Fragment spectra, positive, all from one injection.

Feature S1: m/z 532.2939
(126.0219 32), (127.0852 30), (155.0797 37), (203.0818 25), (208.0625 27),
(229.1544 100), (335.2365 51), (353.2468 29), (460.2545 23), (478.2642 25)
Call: The ion is C26H46NO8S+. A better scan would help confirm this. Eluted at 3.7 min.

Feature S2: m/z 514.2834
(126.0210 63) (C2H8NO3S+), (227.1431 25) (C16H19O+), (307.2411 24) (C23H31+), (317.2251 30) (C24H29+), (335.2360 100) (C24H31O+),
(336.2394 29), (353.2465 99) (C24H33O2+), (354.2504 26), (460.2540 38), (478.2614 75) (C26H40NO5S+ loss of 2 H2O)
Call: [M+H]+ of C26H43NO7S; best candidate, uncertain: 7-oxo-taurodeoxycholate, CC(CCC(=O)NCCS(=O)(=O)O)C1CCC2C3C(=O)CC4CC(O)CCC4(C)C3CC(O)C12C. Likely class: Steroids and steroid derivatives. Eluted at 4.1 min.
Chance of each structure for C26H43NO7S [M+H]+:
  7-oxo-taurodeoxycholate, CC(CCC(=O)NCCS(=O)(=O)O)C1CCC2C3C(=O)CC4CC(O)CCC4(C)C3CC(O)C12C: 0.69
  other: 0.31

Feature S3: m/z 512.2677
(126.0218 100) (C2H8NO3S+), (163.1120 17) (C11H15O+), (199.1475 17) (C15H19+), (208.0618 38), (323.2382 23) (C20H35OS+),
(333.2217 35) (C24H29O+), (351.2345 28) (C21H35O2S+), (369.2422 26) (C24H33O3+), (448.2518 31) (C25H38NO4S+ loss of CH2O2 + H2O), (494.2531 19)
Call: Likely formula C26H41NO7S ([M+H]+, ion C26H42NO7S+). Likely class: Steroids and steroid derivatives. Eluted at 4.2 min.

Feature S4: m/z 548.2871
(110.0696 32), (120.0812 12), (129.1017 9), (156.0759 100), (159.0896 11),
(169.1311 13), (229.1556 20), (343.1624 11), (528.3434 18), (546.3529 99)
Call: By mass alone: 156.0759 C6H10N3O2+, 129.1017 C6H13N2O+. Eluted at 3.9 min.

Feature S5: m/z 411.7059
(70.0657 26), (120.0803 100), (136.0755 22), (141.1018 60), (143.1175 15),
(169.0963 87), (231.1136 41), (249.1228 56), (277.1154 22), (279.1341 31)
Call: By mass alone: 143.1175 C7H15N2O+, 141.1018 C7H13N2O+, 136.0755 C8H10NO+. Often a marker: 136.0755 (tyrosine immonium); isomers are possible. Eluted at 3.7 min.

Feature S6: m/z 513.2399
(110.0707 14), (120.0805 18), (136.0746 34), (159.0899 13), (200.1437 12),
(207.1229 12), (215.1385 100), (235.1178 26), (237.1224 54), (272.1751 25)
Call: By mass alone: 110.0707 C5H8N3+. Eluted at 3.8 min.

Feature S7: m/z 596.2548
(126.0218 12) (C2H8NO3S+), (233.1630 8), (316.1290 8), (337.2526 14) (C24H33O+), (462.2663 19),
(478.2610 9), (480.2783 10), (536.2370 14), (554.2456 100) (C24H44NO9S2+ loss of C2H2O), (555.2488 23)
Call: Likely formula C26H45NO10S2 ([M+H]+, ion C26H46NO10S2+). Likely class: Steroids and steroid derivatives. Eluted at 3.9 min.
Chance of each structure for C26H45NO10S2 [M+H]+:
  3-Sulfocholyltaurine, CC(CCC(=O)NCCS(=O)(=O)O)C1CCC2C3C(O)CC4CC(OS(=O)(=O)O)CCC4(C)C3CC(O)C12C: 0.45
  CC(CCC(=O)NCCS(=O)(=O)O)C1CCC2C3C(OS(=O)(=O)O)CC4CC(O)CCC4(C)C3CC(O)C12C: 0.07
  other: 0.48

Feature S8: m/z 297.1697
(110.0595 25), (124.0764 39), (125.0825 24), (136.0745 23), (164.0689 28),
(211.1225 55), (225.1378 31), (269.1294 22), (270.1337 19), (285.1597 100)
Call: By mass alone: 110.0595 C6H8NO+. Eluted at 4.1 min.

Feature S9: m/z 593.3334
(343.1653 95) (C19H23N2O4+), (344.1723 100) (C19H24N2O4+•), (345.1760 20), (466.2346 4), (467.2405 4),
(468.2495 22), (469.2560 18), (470.2604 5), (591.3182 9), (593.3335 36) (C33H45N4O6+ (precursor))
Call: Likely formula C33H44N4O6 ([M+H]+, ion C33H45N4O6+). Likely class: Tetrapyrroles and derivatives. Eluted at 4.1 min.
Chance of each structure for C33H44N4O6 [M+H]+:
  CCC1=C(C)C(=O)NC1CC1=NC(=Cc2[nH]c(CC3NC(=O)C(CC)C3C)c(C)c2CCC(=O)O)C(CCC(=O)O)=C1C (in silico): 0.12
  CCC=C(C)C(Cc1[nH]c(C=C2N=C(CC3NC(=O)C(C)=C3CC)C(C)=C2CCC(=O)O)c(CCC(=O)O)c1C)NC=O: 0.04
  other: 0.84

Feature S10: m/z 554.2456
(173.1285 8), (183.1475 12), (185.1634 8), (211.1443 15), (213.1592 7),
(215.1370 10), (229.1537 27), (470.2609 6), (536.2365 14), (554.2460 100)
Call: By mass alone: 173.1285 C8H17N2O2+. Eluted at 4.0 min.

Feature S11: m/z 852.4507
(199.1076 16) (C9H15N2O3+), (227.1014 60) (C10H15N2O4+), (245.1857 17) (C12H25N2O3+), (283.1439 18) (C17H19N2O2+), (311.1378 24) (C18H19N2O3+),
(340.1861 39), (471.2811 100) (C22H39N4O7+), (472.2843 35), (542.3172 21) (C25H44N5O8+), (852.4495 27) (C43H62N7O11+ (precursor))
Call: Tentative composition C43H62N7O11+. Eluted at 4.1 min.

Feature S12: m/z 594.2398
(126.0216 20) (C2H8NO3S+), (208.0626 25) (C7H14NO4S+), (227.1431 14) (C16H19O+), (335.2365 88) (C24H31O+), (336.2409 23),
(353.2486 18) (C21H37O2S+), (460.2513 64) (C22H38NO9+), (461.2524 20), (478.2623 100) (C22H40NO10+), (479.2646 29)
Call: Likely formula C26H43NO10S2 ([M+H]+, ion C26H44NO10S2+). Eluted at 3.8 min.
Chance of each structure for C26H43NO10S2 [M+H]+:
  CC(CCC(=O)NCCS(=O)(=O)O)C1CCC2C3C(=O)CC4CC(OS(=O)(=O)O)CCC4(C)C3CC(O)C12C (in silico): 0.04
  CC(CCC(=O)NCCS(=O)(=O)O)C1CCC2C3C(OS(=O)(=O)O)CC4CC(=O)CCC4(C)C3CC(O)C12C (in silico): 0.03
  CC(CCC(=O)NCCS(=O)(=O)O)C1CCC2C3C(O)CC4CC(=O)CCC4(C)C3CC(OS(=O)(=O)O)C12C (in silico): 0.03
  other: 0.90

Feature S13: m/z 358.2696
(86.0970 100) (C5H12N+), (87.1007 8), (116.0686 11), (120.0814 40), (129.1019 8) (C6H13N2O+),
(130.0616 8) (C4H8N3O2+), (159.0646 8) (C7H11O4+), (199.1790 55) (C11H23N2O+), (201.1062 13), (245.1876 9)
Call: Likely formula C18H35N3O4 ([M+H]+, ion C18H36N3O4+). A better scan would help confirm this. Eluted at 3.5 min.

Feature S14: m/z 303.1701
(96.0807 4), (110.0932 3), (120.0821 10), (121.0885 8), (124.0747 41) (C7H10NO+),
(136.1111 4), (138.0889 11), (162.0910 6) (C10H12NO+), (180.1015 100) (C10H14NO2+), (181.1048 13)
Call: Tentative composition C17H23N2O3+. Eluted at 3.5 min.

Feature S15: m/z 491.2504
(70.0663 13), (120.0799 28), (136.0742 7), (175.0864 7) (C10H11N2O+), (183.1478 6) (C10H19N2O+),
(229.1539 100) (C11H21N2O3+), (230.1563 14), (235.1075 46) (C12H15N2O3+), (236.1100 5), (263.1370 7)
Call: Tentative composition C24H35N4O7+. Eluted at 3.6 min.

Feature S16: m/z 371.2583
(133.1006 21) (C10H13+), (143.0847 30) (C11H11+), (145.1002 30) (C11H13+), (159.1163 24) (C12H15+), (183.1164 22) (C14H15+),
(197.1324 32) (C15H17+), (211.1464 21), (225.1644 30), (353.2484 100), (371.2566 21) (C24H35O3+ (precursor))
Call: Likely formula C24H38O5 ([M+H-2H2O]+, ion C24H35O3+). Likely class: Steroids and steroid derivatives. Eluted at 4.2 min.
Chance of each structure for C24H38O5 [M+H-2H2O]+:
  CC(CCC(=O)O)C1CCC2C3C(=CC(O)C12C)C1(C)CCC(O)CC1CC3O: 0.13
  other: 0.87

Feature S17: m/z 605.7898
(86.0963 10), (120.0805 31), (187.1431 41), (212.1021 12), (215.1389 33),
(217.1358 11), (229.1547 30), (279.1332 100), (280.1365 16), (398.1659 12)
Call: By mass alone: 86.0963 C5H12N+. Eluted at 3.6 min.

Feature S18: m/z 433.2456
(70.0675 17), (86.0967 15) (C5H12N+), (110.0722 14), (120.0801 39), (143.1190 32),
(159.0908 34) (C10H11N2+), (172.1147 14), (217.1333 27) (C13H17N2O+), (263.1385 100) (C14H19N2O3+), (274.1193 15) (C16H18O4+•)
Call: Tentative composition C22H33N4O5+. Eluted at 3.5 min.

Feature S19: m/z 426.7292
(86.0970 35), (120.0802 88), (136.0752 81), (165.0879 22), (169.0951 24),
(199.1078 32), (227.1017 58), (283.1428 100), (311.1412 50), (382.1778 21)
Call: By mass alone: 136.0752 C8H10NO+. Often a marker: 136.0752 (tyrosine immonium); isomers are possible. Eluted at 4.0 min.

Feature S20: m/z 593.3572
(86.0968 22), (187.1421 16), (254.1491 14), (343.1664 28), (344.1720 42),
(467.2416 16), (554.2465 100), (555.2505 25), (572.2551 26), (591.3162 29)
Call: By mass alone: 86.0968 C5H12N+. Often a marker: 86.0968 (leucine or isoleucine immonium); isomers are possible. Eluted at 4.0 min.

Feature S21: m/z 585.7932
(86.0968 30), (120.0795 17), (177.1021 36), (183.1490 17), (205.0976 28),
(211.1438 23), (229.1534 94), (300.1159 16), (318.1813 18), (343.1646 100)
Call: By mass alone: 86.0968 C5H12N+. Often a marker: 86.0968 (leucine or isoleucine immonium); isomers are possible. Eluted at 4.2 min.

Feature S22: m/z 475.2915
(86.0970 65) (C5H12N+), (120.0782 32), (159.0910 30) (C10H11N2+), (187.1054 35), (200.1382 66) (C9H18N3O2+),
(201.1201 24), (215.1388 100) (C10H19N2O3+), (229.1538 33) (C11H21N2O3+), (256.1436 23) (C15H18N3O+), (263.1379 74) (C14H19N2O3+)
Call: Tentative composition C25H39N4O5+. Eluted at 3.6 min.

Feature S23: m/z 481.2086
(120.0807 100), (126.0214 21), (159.0902 26), (173.1308 14), (180.1013 43) (C10H14NO2+),
(188.0704 76) (C11H10NO2+), (205.0965 19) (C11H13N2O2+), (249.1238 34), (337.2513 16), (355.2605 16)
Call: Tentatively NC(Cc1ccccc1)C(=O)NC(CCC(=O)O)C(=O)NC(Cc1c[nH]c2ccccc12)C(=O)O or a related isomer (C25H28N4O6, [M+H]+). A better scan would help confirm this. Eluted at 3.6 min.
Chance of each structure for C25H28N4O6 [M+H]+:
  NC(Cc1ccccc1)C(=O)NC(CCC(=O)O)C(=O)NC(Cc1c[nH]c2ccccc12)C(=O)O: 0.32
  NC(CCC(=O)O)C(=O)NC(Cc1ccccc1)C(=O)NC(Cc1c[nH]c2ccccc12)C(=O)O: 0.05
  other: 0.63

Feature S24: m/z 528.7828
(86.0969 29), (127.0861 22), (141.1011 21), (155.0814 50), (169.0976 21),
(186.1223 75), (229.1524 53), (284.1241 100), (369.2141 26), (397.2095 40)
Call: By mass alone: 155.0814 C7H11N2O2+, 127.0861 C6H11N2O+. Eluted at 3.7 min.

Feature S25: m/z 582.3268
(86.0968 50) (C5H12N+), (120.0809 38), (177.1025 100) (C10H13N2O+), (185.1656 21), (205.0965 80) (C11H13N2O2+),
(211.1431 15) (C11H19N2O2+), (229.1537 45) (C11H21N2O3+), (265.1543 23) (C14H21N2O3+), (318.1802 77) (C17H24N3O3+), (319.1821 14)
Call: Tentative composition C31H44N5O6+. A better scan would help confirm this. Eluted at 4.2 min.
Chance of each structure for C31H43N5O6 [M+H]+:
  CCC(C)C(NC(=O)C(Cc1ccccc1)NC(=O)CN)C(=O)NC(C(=O)NC(Cc1ccccc1)C(=O)O)C(C)C (in silico): 0.11
  other: 0.89

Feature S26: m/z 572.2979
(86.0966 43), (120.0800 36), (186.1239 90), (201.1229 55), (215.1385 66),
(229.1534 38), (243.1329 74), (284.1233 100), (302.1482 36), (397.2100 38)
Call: By mass alone: 86.0966 C5H12N+. Often a marker: 86.0966 (leucine or isoleucine immonium); isomers are possible. Eluted at 3.6 min.

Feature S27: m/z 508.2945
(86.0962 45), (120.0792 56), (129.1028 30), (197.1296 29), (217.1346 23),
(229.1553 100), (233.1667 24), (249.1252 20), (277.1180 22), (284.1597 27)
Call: By mass alone: 86.0962 C5H12N+. Often a marker: 86.0962 (leucine or isoleucine immonium); isomers are possible. Eluted at 3.5 min.

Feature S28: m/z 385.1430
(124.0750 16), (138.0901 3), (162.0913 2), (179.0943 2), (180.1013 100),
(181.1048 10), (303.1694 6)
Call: By mass alone: 124.0750 C7H10NO+. Formula candidates: C17H25N2O6S+ (84% of fragment height). Eluted at 3.5 min.

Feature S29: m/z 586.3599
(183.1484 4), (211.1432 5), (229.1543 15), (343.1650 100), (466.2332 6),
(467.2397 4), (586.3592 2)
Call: Unknown. Eluted at 4.2 min.

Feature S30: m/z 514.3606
(126.0216 100), (143.1174 50) (C7H15N2O+), (171.1128 50) (C8H15N2O2+), (208.0635 25) (C13H8N2O+•), (270.1811 33) (C13H24N3O3+),
(319.2419 28), (337.2530 87), (355.2641 32), (462.2670 90), (480.2784 45)
Call: Likely formula C25H47N5O6 ([M+H]+, ion C25H48N5O6+). A better scan would help confirm this. Eluted at 4.0 min.

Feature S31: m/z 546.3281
(70.0658 6) (C4H8N+), (86.0957 9) (C5H12N+), (120.0808 29), (159.0905 8) (C10H11N2+), (191.1175 55) (C11H15N2O+),
(201.1235 6) (C9H17N2O3+), (215.1379 33) (C10H19N2O3+), (219.1122 38) (C12H15N2O2+), (229.1543 100) (C11H21N2O3+), (230.1555 11)
Call: Likely formula C28H43N5O6 ([M+H]+, ion C28H44N5O6+). Likely class: Polypeptides. Eluted at 3.7 min.

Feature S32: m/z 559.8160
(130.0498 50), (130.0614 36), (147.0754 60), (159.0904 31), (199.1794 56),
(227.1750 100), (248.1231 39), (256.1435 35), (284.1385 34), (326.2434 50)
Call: By mass alone: 147.0754 C5H11N2O3+, 130.0498 C5H8NO3+. Eluted at 4.1 min.

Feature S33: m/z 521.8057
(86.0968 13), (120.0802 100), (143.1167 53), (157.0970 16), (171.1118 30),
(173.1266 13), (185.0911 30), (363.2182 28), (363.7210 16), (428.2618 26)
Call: By mass alone: 157.0970 C7H13N2O2+, 86.0968 C5H12N+. Eluted at 3.6 min.

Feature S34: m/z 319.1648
(132.0792 6), (134.0591 25) (C8H8NO+), (135.0677 10) (C8H9NO+•), (136.0748 7) (C8H10NO+), (148.0751 100) (C9H10NO+),
(149.0809 16), (166.0855 74) (C9H12NO2+), (176.0699 20) (C10H10NO2+), (194.0809 71) (C10H12NO3+), (259.1409 6)
Call: Likely formula C17H22N2O4 ([M+H]+, ion C17H23N2O4+). Eluted at 3.8 min.

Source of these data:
Source: Mus musculus
Acquired on: impact
Method: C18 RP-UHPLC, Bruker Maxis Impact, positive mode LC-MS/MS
